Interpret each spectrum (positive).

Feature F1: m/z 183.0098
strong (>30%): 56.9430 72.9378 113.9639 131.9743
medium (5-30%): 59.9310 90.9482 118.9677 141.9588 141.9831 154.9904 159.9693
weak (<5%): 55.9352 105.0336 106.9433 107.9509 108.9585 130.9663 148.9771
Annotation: Likely inorganic or metal-containing ion. Estimated probability 0.80. Observed at 12.3 min.

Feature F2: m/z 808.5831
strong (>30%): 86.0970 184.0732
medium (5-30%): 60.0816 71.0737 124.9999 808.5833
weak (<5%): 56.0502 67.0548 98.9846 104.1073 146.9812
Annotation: Tentative composition C44H84NNaO8P+. Estimated probability 0.52. Observed at 12.3 min.
Fragment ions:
- 60.0816 C3H10N+
- 86.0970 C5H12N+
- 808.5833 precursor

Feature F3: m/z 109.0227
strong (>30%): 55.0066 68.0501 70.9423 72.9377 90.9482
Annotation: Likely inorganic or metal-containing ion. Estimated probability 0.80. Observed at 12.3 min.

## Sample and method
Species: Mus musculus
Instrument: Q Exactive
Preparation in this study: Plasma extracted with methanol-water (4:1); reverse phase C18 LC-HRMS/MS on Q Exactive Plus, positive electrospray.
Run details: treatment: control diet; health: healthy; strain: C57Bl/6j; material: blood plasma; extract: methanol-water (4:1); method: C18 positive, Q Exactive Plus
Title: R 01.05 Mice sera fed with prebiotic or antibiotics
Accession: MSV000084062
